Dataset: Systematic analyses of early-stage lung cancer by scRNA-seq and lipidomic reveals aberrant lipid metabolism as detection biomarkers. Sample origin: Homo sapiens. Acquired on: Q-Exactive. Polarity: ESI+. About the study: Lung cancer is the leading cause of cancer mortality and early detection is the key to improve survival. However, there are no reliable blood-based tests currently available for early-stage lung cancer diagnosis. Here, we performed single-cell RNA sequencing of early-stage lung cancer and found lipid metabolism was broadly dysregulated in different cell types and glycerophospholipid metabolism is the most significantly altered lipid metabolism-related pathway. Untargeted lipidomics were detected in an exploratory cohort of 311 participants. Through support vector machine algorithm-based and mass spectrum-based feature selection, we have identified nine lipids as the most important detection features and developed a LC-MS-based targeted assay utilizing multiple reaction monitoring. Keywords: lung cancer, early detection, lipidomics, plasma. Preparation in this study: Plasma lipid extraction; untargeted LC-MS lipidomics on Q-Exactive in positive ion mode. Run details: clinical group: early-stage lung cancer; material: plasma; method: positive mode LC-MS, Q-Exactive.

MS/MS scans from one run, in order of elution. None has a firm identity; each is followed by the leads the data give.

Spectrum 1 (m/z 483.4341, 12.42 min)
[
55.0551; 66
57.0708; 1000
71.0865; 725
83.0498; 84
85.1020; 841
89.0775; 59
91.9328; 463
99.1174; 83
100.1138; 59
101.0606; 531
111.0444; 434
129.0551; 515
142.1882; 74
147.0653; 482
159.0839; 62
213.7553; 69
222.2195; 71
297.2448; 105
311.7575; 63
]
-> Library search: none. Ranked ion formulas (unconfirmed): C32H55N2O+ (score 0.12, explains 45%). By mass alone: 100.1138 C6H14N+, 99.1174 C7H15+, 85.1020 C6H13+, 71.0865 C5H11+, 57.0708 C4H9+, 55.0551 C4H7+.

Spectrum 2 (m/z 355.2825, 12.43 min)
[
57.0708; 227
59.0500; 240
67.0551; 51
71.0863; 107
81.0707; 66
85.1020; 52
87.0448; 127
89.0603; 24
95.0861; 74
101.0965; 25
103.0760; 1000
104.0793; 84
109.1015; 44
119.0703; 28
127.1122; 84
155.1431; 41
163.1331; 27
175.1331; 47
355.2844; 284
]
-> Tentative composition C21H39O4+. This scan alone may not settle the call.
Annotated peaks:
m/z 355.2844 C21H39O4+ precursor
m/z 175.1331 C9H19O3+ loss of C12H20O
m/z 155.1431 C10H19O+
m/z 127.1122 C8H15O+
m/z 109.1015 C8H13+
m/z 103.0760 C5H11O2+
m/z 95.0861 C7H11+
m/z 87.0448 C4H7O2+
m/z 85.1020 C6H13+
m/z 81.0707 C6H9+
m/z 71.0863 C5H11+
m/z 67.0551 C5H7+
m/z 59.0500 C3H7O+
m/z 57.0708 C4H9+

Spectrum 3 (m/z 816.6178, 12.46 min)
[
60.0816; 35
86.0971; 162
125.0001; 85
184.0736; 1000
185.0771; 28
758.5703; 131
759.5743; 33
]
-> Tentative composition C45H87NO9P+.
Annotated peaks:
m/z 758.5703 C42H81NO8P+ loss of C3H6O
m/z 184.0736 C5H15NO4P+
m/z 125.0001 C2H6O4P+
m/z 86.0971 C5H12N+

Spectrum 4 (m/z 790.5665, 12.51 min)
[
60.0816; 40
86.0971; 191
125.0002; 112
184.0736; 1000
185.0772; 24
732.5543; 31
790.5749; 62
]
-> A weak lead: PC 34:2;O2, C42H80NO10P, [M+H]+.
Annotated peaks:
m/z 184.0736 C5H15NO4P+
m/z 125.0002 C2H6O4P+
m/z 86.0971 C5H12N+

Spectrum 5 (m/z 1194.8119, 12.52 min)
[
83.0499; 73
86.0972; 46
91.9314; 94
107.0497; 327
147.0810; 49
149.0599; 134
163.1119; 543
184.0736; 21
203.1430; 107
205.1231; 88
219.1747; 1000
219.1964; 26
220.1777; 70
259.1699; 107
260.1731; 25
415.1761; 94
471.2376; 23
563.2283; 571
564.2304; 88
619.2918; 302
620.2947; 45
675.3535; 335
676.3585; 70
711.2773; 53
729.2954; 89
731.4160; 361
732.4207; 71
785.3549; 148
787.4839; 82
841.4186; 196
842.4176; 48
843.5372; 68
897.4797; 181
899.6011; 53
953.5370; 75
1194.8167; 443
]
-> Likely Antioxidant 1010, CC(C)(C)c1cc(CCC(=O)OCC(COC(=O)CCc2cc(C(C)(C)C)c(O)c(C(C)(C)C)c2)(COC(=O)CCc2cc(C(C)(C)C)c(O)c(C(C)(C)C)c2)COC(=O)CCc2cc(C(C)(C)C)c(O)c(C(C)(C)C)c2)cc(C(C)(C)C)c1O (C73H108O12, [M+NH4]+).
Ranked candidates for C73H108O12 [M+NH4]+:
Antioxidant 1010, CC(C)(C)c1cc(CCC(=O)OCC(COC(=O)CCc2cc(C(C)(C)C)c(O)c(C(C)(C)C)c2)(COC(=O)CCc2cc(C(C)(C)C)c(O)c(C(C)(C)C)c2)COC(=O)CCc2cc(C(C)(C)C)c(O)c(C(C)(C)C)c2)cc(C(C)(C)C)c1O (0.83)
not listed (0.17)
Annotated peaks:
m/z 1194.8167 C73H112NO12+ precursor
m/z 899.6011 C56H83O9+
m/z 897.4797 C53H69O12+
m/z 842.4176 C48H60NO12+
m/z 841.4186 C49H61O12+
m/z 787.4839 C48H67O9+
m/z 785.3549 C45H53O12+
m/z 731.4160 C44H59O9+
m/z 729.2954 C41H45O12+
m/z 675.3535 C40H51O9+
m/z 415.1761 C23H27O7+
m/z 259.1699 C17H23O2+
m/z 219.1747 C15H23O+
m/z 205.1231 C13H17O2+
m/z 203.1430 C14H19O+
m/z 163.1119 C11H15O+
m/z 149.0599 C9H9O2+
m/z 147.0810 C10H11O+
m/z 107.0497 C7H7O+ hydroxybenzyl
m/z 83.0499 C5H7O+

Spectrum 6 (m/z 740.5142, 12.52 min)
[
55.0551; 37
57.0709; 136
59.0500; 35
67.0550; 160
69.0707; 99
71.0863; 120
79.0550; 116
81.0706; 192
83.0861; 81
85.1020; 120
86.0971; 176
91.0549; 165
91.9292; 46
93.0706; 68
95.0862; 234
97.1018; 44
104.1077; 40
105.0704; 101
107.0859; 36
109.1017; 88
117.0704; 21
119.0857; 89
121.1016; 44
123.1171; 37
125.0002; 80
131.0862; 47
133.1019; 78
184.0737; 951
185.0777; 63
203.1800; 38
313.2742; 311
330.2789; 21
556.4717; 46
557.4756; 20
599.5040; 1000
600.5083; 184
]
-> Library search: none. Ranked ion formulas (unconfirmed): C41H76NO6P2+ (score 0.18, explains 100%). By mass alone: 133.1019 C10H13+, 119.0857 C9H11+, 109.1017 C8H13+, 105.0704 C8H9+, 95.0862 C7H11+, 93.0706 C7H9+, 91.0549 C7H7+, 86.0971 C5H12N+, 85.1020 C6H13+, 83.0861 C6H11+, 81.0706 C6H9+, 79.0550 C6H7+, 71.0863 C5H11+, 69.0707 C5H9+, 67.0550 C5H7+, 57.0709 C4H9+. Commonly read as 91.0549 (benzyl or tropylium), though other structures fit.

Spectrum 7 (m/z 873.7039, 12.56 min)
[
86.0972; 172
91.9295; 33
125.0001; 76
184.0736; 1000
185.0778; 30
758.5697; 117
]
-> C49H98N2O8P+; most likely C49H94NO8P as [M+NH4]+. No structure assigned.
Annotated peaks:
m/z 758.5697 C42H81NO8P+ loss of C7H17N
m/z 184.0736 C5H15NO4P+
m/z 125.0001 C2H6O4P+
m/z 86.0972 C5H12N+

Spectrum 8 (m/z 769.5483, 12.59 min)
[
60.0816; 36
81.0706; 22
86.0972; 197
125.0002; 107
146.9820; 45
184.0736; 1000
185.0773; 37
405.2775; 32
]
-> C42H78N2O8P+; most likely C42H74NO8P as [M+NH4]+. No structure assigned.
Annotated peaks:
m/z 184.0736 C5H15NO4P+
m/z 125.0002 C2H6O4P+
m/z 86.0972 C5H12N+

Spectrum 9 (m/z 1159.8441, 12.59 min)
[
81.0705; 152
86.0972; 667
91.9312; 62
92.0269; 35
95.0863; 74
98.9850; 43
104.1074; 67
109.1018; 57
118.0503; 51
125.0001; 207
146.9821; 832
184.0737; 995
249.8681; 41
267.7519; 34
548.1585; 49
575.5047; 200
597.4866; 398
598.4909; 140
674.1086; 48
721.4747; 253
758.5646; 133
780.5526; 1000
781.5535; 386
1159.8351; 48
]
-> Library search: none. Formula: undetermined. By mass alone: 118.0503 C4H8NO3+, 109.1018 C8H13+, 104.1074 C5H14NO+, 95.0863 C7H11+, 86.0972 C5H12N+, 81.0705 C6H9+.

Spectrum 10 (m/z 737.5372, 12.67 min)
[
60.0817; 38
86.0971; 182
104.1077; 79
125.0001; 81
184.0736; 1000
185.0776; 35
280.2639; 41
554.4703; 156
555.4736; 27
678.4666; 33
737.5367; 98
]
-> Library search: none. Formula: undetermined. By mass alone: 104.1077 C5H14NO+, 86.0971 C5H12N+.

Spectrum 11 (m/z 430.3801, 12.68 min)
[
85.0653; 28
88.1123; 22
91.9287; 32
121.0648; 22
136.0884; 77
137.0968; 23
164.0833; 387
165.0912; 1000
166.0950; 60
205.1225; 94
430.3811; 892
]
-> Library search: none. Ranked ion formulas (unconfirmed): C27H48N3O+ (score 0.74, explains 81%). Top candidate: [M+H]+ of C27H47N3O. Under C27H48N3O+: assigned ions: 164.0833 C8H10N3O+, 136.0884 C7H10N3+.

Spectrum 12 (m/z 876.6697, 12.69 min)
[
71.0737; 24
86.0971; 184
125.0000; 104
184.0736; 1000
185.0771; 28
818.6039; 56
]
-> Likely the lipid PC 40:1;O2 (C48H94NO10P, [M+H]+).
Annotated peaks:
m/z 184.0736 C5H15NO4P+
m/z 125.0000 C2H6O4P+
m/z 86.0971 C5H12N+

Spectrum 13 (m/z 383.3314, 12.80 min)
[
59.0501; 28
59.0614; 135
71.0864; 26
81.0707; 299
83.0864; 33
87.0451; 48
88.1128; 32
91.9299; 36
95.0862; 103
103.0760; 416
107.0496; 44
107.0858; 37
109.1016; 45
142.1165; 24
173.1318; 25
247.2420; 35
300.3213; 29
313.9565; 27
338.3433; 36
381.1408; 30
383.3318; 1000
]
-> Tentative composition C27H43O+. The call may need more than this one scan.

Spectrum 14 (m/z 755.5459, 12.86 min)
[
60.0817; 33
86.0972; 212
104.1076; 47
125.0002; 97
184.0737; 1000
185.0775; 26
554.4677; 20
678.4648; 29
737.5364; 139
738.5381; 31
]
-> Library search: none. Formula: undetermined. Neutral losses: H2O to 737.5364. By mass alone: 86.0972 C5H12N+.

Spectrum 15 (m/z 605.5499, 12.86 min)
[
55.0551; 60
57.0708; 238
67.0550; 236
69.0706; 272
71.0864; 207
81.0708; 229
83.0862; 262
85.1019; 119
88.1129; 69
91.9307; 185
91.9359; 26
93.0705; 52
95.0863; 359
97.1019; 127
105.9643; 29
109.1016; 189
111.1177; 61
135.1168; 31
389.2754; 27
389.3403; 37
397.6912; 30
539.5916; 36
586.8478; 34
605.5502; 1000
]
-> Tentative composition C39H73O4+.
Annotated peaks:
m/z 605.5502 C39H73O4+ precursor
m/z 389.3403 C26H45O2+
m/z 135.1168 C10H15+
m/z 111.1177 C8H15+
m/z 109.1016 C8H13+
m/z 97.1019 C7H13+
m/z 95.0863 C7H11+
m/z 93.0705 C7H9+
m/z 85.1019 C6H13+
m/z 83.0862 C6H11+
m/z 81.0708 C6H9+
m/z 71.0864 C5H11+
m/z 69.0706 C5H9+
m/z 67.0550 C5H7+
m/z 57.0708 C4H9+
m/z 55.0551 C4H7+

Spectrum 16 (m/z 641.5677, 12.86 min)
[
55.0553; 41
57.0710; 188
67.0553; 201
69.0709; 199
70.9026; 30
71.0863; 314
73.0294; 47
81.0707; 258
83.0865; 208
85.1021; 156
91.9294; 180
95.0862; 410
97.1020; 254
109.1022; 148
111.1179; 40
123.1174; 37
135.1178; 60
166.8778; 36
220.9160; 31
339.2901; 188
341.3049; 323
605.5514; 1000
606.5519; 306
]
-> Tentative composition C39H77O6+.
Annotated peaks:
m/z 605.5514 C39H73O4+ loss of 2 H2O
m/z 341.3049 C21H41O3+
m/z 339.2901 C21H39O3+
m/z 135.1178 C10H15+
m/z 109.1022 C8H13+
m/z 97.1020 C7H13+
m/z 95.0862 C7H11+
m/z 85.1021 C6H13+
m/z 83.0865 C6H11+
m/z 81.0707 C6H9+
m/z 73.0294 C3H5O2+
m/z 71.0863 C5H11+
m/z 69.0709 C5H9+
m/z 67.0553 C5H7+
m/z 57.0710 C4H9+
m/z 55.0553 C4H7+
